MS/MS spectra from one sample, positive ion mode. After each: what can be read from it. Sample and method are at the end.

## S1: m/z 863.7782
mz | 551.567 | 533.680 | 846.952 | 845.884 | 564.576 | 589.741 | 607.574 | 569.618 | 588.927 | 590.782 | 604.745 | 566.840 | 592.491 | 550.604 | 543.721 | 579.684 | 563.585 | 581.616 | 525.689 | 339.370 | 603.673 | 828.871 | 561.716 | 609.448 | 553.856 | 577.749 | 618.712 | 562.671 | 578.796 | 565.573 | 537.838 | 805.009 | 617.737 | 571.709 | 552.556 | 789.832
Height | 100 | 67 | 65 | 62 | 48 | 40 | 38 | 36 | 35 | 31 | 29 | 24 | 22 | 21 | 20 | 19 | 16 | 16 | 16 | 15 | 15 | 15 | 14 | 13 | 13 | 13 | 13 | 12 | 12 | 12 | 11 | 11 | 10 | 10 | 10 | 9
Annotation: Ion formula probably C53H103N2O6+. This ion alone may not settle the call. Retention time: 4230 s.

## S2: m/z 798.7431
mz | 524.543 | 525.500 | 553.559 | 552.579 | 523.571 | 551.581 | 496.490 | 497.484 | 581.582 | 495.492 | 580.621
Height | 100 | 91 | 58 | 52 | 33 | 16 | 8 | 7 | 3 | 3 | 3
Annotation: Ion formula probably C49H98NO6+. The selected precursor is its M+2 isotope peak. Retention time: 4230 s.

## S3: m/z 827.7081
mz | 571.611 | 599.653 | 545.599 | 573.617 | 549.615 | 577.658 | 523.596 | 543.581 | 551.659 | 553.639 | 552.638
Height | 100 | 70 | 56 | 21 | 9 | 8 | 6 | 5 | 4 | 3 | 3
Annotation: The ion is C51H96NaO6+. This scan alone may not settle the call. Retention time: 4231 s.

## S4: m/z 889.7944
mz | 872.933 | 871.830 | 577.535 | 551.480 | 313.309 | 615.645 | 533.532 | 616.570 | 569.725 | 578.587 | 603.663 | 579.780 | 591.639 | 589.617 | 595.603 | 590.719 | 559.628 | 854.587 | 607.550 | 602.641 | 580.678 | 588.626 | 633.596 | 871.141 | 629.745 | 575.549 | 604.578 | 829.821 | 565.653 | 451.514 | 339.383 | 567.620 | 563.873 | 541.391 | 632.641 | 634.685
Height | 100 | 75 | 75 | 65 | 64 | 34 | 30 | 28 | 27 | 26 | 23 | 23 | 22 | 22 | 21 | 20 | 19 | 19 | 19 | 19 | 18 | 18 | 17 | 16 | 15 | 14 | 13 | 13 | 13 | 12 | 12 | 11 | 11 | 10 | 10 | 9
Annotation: Ion formula probably C55H105N2O6+. This ion alone may not settle the call. Retention time: 4232 s.

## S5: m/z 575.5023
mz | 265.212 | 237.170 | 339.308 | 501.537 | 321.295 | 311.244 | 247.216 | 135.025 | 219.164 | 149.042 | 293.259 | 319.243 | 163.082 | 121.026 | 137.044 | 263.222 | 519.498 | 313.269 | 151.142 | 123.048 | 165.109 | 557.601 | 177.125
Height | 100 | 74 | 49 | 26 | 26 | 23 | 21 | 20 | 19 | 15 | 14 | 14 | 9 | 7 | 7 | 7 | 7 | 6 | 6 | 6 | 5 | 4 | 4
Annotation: Ion formula probably C37H67O4+. This scan alone may not settle the call. Retention time: 4233 s.

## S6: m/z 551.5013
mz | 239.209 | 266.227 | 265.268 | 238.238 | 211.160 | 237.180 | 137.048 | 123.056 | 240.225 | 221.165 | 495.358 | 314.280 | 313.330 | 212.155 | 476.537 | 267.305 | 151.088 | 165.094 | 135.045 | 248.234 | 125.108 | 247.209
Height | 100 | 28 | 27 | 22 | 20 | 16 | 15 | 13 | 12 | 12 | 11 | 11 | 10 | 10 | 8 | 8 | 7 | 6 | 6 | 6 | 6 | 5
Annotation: The ion is C35H67O4+. This scan alone may not settle the call. Retention time: 4233 s.

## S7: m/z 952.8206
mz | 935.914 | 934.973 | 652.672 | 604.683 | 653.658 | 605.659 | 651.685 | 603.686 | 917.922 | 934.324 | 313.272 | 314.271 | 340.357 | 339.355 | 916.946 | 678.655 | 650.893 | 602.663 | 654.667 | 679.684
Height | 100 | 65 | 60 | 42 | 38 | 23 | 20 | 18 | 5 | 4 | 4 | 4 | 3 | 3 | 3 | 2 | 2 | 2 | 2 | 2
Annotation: Ion formula probably C61H108NO6+. The selected precursor is its M+2 isotope peak. Retention time: 4235 s.

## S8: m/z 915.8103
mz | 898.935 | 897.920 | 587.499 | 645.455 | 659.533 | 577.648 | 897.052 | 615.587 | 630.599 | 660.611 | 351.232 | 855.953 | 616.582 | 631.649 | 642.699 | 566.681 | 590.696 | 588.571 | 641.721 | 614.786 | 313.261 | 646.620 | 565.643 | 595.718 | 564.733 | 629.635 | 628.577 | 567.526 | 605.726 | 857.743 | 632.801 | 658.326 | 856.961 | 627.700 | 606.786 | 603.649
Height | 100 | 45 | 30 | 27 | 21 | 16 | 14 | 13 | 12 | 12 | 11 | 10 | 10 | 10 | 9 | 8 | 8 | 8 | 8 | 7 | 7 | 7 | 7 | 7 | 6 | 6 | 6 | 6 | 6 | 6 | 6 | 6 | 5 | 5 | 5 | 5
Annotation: Ion formula probably C57H107N2O6+. This ion alone may not settle the call. Retention time: 4237 s.

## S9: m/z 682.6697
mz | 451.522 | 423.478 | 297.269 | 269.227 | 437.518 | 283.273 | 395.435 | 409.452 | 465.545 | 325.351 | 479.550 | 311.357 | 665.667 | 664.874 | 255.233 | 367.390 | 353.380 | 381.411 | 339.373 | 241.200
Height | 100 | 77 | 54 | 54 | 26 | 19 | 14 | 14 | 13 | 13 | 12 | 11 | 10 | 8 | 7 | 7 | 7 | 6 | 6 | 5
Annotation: Ion formula probably C43H88NO4+. Retention time: 4240 s.
Fragment ions: 269.227 C20H29+; 451.522 C32H67+

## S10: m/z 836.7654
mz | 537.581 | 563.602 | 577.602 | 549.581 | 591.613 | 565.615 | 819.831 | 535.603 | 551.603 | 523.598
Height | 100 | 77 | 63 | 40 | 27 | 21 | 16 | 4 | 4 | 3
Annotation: The ion is C52H102NO6+. This scan alone may not settle the call. Retention time: 4243 s.

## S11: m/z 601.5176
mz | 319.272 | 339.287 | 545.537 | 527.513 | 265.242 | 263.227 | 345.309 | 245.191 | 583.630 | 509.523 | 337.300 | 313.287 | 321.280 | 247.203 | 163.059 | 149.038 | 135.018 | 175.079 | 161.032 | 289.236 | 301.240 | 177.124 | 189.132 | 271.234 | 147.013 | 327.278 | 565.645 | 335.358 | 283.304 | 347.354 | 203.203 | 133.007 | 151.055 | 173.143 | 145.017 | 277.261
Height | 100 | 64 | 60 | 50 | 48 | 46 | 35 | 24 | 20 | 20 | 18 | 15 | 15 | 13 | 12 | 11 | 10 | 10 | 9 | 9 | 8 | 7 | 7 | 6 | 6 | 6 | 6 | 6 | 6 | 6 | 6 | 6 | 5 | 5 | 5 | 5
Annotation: Ion formula probably C39H69O4+. Retention time: 4246 s.

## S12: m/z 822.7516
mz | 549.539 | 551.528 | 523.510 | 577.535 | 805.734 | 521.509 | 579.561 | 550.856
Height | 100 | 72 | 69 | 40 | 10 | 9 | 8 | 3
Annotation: Ion formula probably C51H100NO6+. Retention time: 4248 s.

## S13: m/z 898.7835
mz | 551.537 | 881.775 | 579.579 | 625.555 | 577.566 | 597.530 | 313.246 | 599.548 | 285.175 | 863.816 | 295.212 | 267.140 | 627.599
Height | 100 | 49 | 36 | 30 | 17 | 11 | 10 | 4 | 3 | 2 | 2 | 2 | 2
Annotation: C57H104NO6+; most likely C57H100O6 as [M+NH4]+. No structure assigned. Class: Glycerolipids. Retention time: 4249 s.
Fragment ions: 551.537 C36H71O3+; 625.555 C42H73O3+

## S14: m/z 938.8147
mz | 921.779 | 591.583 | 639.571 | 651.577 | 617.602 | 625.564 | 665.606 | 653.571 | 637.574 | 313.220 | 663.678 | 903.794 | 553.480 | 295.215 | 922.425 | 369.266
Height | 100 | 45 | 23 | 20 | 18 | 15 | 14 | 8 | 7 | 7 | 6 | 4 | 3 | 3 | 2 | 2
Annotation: The ion is C60H108NO6+. Class: Glycerolipids. Retention time: 4252 s.
Fragment ions: 591.583 C43H75+; 617.602 C45H77+; 637.574 C40H77O5+; 639.571 C43H75O3+; 653.571 C40H77O6+; 663.678 C48H87+; 665.606 C42H81O5+

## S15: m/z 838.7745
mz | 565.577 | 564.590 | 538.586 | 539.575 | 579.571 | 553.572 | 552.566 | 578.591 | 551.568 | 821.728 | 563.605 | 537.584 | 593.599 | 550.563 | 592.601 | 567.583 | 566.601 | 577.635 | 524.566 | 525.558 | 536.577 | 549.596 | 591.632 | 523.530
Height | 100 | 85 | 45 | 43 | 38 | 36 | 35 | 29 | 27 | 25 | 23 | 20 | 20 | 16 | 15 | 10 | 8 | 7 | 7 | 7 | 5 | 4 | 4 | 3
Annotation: Ion formula probably C52H102NO6+. The selected precursor is its M+2 isotope peak. Retention time: 4254 s.

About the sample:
Organism: Homo sapiens
MS platform: LTQ Orbitrap Velos
Method: lipidomics, positive mode
Time: 3 hours
Material: Calu-3 2B4 cells
Treatment: MERS-CoV expressing RFP infection
Title: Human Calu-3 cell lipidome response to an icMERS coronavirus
